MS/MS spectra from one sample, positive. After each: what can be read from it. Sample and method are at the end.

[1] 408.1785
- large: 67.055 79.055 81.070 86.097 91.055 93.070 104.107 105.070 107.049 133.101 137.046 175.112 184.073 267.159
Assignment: Fragments with one fitting formula: 133.101 C10H13+, 107.049 C7H7O+, 105.070 C8H9+, 104.107 C5H14NO+, 93.070 C7H9+, 91.055 C7H7+, 86.097 C5H12N+, 81.070 C6H9+, 79.055 C6H7+, 67.055 C5H7+. Candidate ion formulas, none certain: C24H26NO5+ (score 0.11, explains 95%). Retention 2.3 min.

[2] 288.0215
- large: 92.050 [C6H6N+] 108.045 [C6H6NO+] 156.011 [C6H6NO2S+]
- medium: 65.039 [C5H5+] 68.050 [C4H6N+] 109.048 157.015 158.007
- small: 93.053 110.060 [C6H8NO+] 132.014 286.023 288.020 [C10H11ClN3O3S+ precursor]
Assignment: [M+H]+ of C10H10ClN3O3S; best candidate, uncertain: Cc1onc(NS(=O)(=O)c2ccc(N)cc2)c1Cl. This scan alone may not settle the call. Estimated probability 0.54. Retention 2.3 min.
Chance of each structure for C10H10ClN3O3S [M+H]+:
Cc1onc(NS(=O)(=O)c2ccc(N)cc2)c1Cl (0.54)
something else (0.46)

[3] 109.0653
- large: 67.055 [C5H7+] 77.999 79.055 [C6H7+] 80.050 81.070 [C6H9+] 87.004 109.065 [C7H9O+ precursor]
- medium: 53.039 [C4H5+] 55.055 [C4H7+] 65.039 [C5H5+] 81.034 [C5H5O+] 88.005 91.055 [C7H7+] 107.049
Assignment: Composition C7H9O+; not identified further. Estimated probability 1.00. Retention 2.3 min.

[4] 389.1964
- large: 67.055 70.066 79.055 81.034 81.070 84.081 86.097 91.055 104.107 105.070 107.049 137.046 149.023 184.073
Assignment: Fragments with one fitting formula: 107.049 C7H7O+, 105.070 C8H9+, 104.107 C5H14NO+, 91.055 C7H7+, 86.097 C5H12N+, 84.081 C5H10N+, 81.070 C6H9+, 81.034 C5H5O+, 79.055 C6H7+, 70.066 C4H8N+, 67.055 C5H7+. Retention 2.2 min.

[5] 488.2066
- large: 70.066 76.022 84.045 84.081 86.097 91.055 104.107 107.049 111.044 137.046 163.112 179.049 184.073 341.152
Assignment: Fragments with one fitting formula: 111.044 C6H7O2+, 107.049 C7H7O+, 104.107 C5H14NO+, 91.055 C7H7+, 86.097 C5H12N+, 84.081 C5H10N+, 84.045 C4H6NO+, 70.066 C4H8N+. Retention 2.3 min.

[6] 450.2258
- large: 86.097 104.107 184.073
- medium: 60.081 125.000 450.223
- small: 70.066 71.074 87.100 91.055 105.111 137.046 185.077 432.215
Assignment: Fragments with one fitting formula: 104.107 C5H14NO+, 91.055 C7H7+, 86.097 C5H12N+, 70.066 C4H8N+, 60.081 C3H10N+. Retention 2.3 min.

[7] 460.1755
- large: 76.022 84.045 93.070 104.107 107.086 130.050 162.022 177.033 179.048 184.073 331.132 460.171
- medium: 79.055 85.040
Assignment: Fragments with one fitting formula: 130.050 C5H8NO3+, 107.086 C8H11+, 104.107 C5H14NO+, 93.070 C7H9+, 85.040 C3H5N2O+, 84.045 C4H6NO+, 79.055 C6H7+. Candidate ion formulas, none certain: C19H30N3O8S+ (score 0.19, explains 97%). Retention 2.3 min.

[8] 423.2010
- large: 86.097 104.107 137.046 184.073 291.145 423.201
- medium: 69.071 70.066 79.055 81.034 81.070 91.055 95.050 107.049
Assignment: Fragments with one fitting formula: 107.049 C7H7O+, 104.107 C5H14NO+, 95.050 C6H7O+, 91.055 C7H7+, 86.097 C5H12N+, 81.070 C6H9+, 81.034 C5H5O+, 79.055 C6H7+, 70.066 C4H8N+, 69.071 C5H9+. Retention 2.3 min.

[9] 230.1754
- large: 184.170 [C11H22NO+]
- medium: 70.066 [C4H8N+] 72.081 [C4H10N+] 166.159 [C11H20N+] 185.173 230.176 [C12H24NO3+ precursor]
- small: 55.055 [C4H7+] 60.081 67.055 [C5H7+] 69.070 82.066 [C5H8N+] 84.081 95.086 [C7H11+] 142.086 [C7H12NO2+]
Assignment: Ion C12H24NO3+, likely [M+H]+ of C12H23NO3; structure open. Likely class: Carboxylic acids and derivatives. Estimated probability 0.82. Retention 2.2 min.

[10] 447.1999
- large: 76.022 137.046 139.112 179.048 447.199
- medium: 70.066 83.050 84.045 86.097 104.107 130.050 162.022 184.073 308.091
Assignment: Fragments with one fitting formula: 130.050 C5H8NO3+, 104.107 C5H14NO+, 86.097 C5H12N+, 84.045 C4H6NO+, 83.050 C5H7O+, 70.066 C4H8N+. Retention 2.2 min.

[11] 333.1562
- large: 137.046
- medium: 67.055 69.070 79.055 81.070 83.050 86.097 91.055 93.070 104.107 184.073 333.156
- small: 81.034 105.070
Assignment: Fragments with one fitting formula: 105.070 C8H9+, 104.107 C5H14NO+, 93.070 C7H9+, 91.055 C7H7+, 86.097 C5H12N+, 83.050 C5H7O+, 81.070 C6H9+, 81.034 C5H5O+, 79.055 C6H7+, 69.070 C5H9+, 67.055 C5H7+. Candidate ion formulas, none certain: C16H21N4O4+ (score 0.08, explains 100%). Retention 2.2 min.

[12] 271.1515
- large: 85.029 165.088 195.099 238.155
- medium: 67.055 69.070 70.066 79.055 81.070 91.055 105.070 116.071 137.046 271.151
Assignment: Fragments with one fitting formula: 105.070 C8H9+, 91.055 C7H7+, 81.070 C6H9+, 79.055 C6H7+, 70.066 C4H8N+, 69.070 C5H9+, 67.055 C5H7+. Retention 2.3 min.

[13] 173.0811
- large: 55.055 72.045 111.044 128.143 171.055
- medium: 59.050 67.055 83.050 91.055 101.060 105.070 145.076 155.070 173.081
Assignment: Ion C8H13O4+, likely [M+H]+ of C8H12O4; structure open. Retention 2.3 min.

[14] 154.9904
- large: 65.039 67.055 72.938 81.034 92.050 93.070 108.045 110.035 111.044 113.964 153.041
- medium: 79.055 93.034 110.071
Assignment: Reads as iron adduct ion (FeC4H7N2O+). This scan alone may not settle the call. Estimated probability 0.92. Retention 2.3 min.

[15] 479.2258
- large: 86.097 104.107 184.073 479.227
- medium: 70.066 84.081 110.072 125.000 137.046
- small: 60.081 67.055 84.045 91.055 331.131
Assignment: Fragments with one fitting formula: 110.072 C5H8N3+, 104.107 C5H14NO+, 91.055 C7H7+, 86.097 C5H12N+, 84.081 C5H10N+, 84.045 C4H6NO+, 70.066 C4H8N+, 67.055 C5H7+, 60.081 C3H10N+. Retention 2.3 min.

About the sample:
Sample origin: Mus musculus
MS platform: Q Exactive
This injection: method: C8 column, positive mode, Q Exactive; extract: dichloromethane-methanol (3:1); material: heart slices
Project: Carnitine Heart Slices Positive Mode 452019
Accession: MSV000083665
